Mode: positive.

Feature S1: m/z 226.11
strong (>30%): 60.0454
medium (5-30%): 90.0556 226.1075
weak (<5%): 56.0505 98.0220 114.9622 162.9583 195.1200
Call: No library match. No confident formula. Low-mass fragments fit 90.0556 C3H8NO2+, 60.0454 C2H6NO+. Elutes at 10.1 min.

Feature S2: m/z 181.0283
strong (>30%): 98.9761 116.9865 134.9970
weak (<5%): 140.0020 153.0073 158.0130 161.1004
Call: Likely calcium adduct ion: CaC9H10Na+. (p = 0.95). Elutes at 10.0 min.

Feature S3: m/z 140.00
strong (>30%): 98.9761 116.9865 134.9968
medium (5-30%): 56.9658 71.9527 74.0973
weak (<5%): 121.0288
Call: Likely inorganic or metal-containing ion. (p = 0.80). Elutes at 10.1 min.

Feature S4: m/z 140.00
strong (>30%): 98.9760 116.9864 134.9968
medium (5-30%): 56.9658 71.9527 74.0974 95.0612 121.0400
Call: Likely inorganic or metal-containing ion. (p = 0.80). Elutes at 10.0 min.

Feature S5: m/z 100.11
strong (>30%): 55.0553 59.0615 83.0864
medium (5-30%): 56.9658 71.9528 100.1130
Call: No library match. No confident formula. Elutes at 10.0 min.

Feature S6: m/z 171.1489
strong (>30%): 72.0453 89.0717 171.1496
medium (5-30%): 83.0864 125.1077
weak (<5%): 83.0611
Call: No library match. No confident formula. Low-mass fragments fit 125.1077 C7H13N2+, 89.0717 C3H9N2O+, 83.0864 C6H11+, 72.0453 C3H6NO+. Elutes at 9.8 min.

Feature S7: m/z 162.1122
strong (>30%): 87.0449 126.0919 162.1131
medium (5-30%): 58.0662 76.0764 98.0607 105.0341
weak (<5%): 89.1230
Call: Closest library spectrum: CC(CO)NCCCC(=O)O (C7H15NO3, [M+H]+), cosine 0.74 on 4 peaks; too weak to name it. No confident formula. Low-mass fragments fit 87.0449 C4H7O2+, 76.0764 C3H10NO+, 58.0662 C3H8N+. Elutes at 10.0 min.

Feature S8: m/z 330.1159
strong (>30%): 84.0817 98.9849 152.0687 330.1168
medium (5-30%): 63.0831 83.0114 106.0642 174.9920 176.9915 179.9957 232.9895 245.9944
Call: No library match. No confident formula. Low-mass fragments fit 84.0817 C5H10N+. Often a marker: 84.0817 (lysine or pipecolate immonium); isomers are possible. Elutes at 10.0 min.

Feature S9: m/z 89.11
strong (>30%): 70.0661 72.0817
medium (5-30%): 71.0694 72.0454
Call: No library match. No confident formula. Low-mass fragments fit 72.0817 C4H10N+. Elutes at 10.0 min.

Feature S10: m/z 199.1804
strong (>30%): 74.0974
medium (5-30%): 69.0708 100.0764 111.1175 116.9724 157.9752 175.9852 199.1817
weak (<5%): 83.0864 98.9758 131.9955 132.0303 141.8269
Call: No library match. No confident formula. Low-mass fragments fit 111.1175 C8H15+, 74.0974 C4H12N+, 69.0708 C5H9+. Elutes at 10.0 min.

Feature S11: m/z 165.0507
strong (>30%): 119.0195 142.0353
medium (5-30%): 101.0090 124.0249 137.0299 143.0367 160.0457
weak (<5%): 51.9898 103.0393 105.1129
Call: Likely magnesium adduct ion: MgC6H9N2O2+. (p = 0.94). Elutes at 10.0 min.

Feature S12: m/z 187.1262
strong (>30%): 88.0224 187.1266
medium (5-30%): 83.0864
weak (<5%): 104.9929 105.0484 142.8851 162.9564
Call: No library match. No confident formula. Low-mass fragments fit 83.0864 C6H11+. Elutes at 10.0 min.

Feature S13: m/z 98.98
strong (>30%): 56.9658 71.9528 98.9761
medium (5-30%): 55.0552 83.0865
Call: Likely inorganic or metal-containing ion. (p = 0.80). Elutes at 10.1 min.

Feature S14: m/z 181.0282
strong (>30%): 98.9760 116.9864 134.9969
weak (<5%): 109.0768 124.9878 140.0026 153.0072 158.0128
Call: Likely calcium adduct ion: CaC9H10Na+. (p = 0.95). Elutes at 10.2 min.

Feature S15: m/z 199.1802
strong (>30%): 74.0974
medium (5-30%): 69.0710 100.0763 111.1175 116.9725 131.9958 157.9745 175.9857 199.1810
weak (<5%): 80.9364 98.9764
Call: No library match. No confident formula. Low-mass fragments fit 111.1175 C8H15+, 74.0974 C4H12N+, 69.0710 C5H9+. Elutes at 10.1 min.

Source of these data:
Species: Rhodospirillales_bacterium
MS platform: Q Exactive
Preparation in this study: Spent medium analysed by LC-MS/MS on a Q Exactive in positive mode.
Method: Q Exactive, positive mode, LC-MS/MS
Treatment: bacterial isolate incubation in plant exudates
Strain: URHD0017
Material: spent medium
Data set: Avena isolates exudates uptake
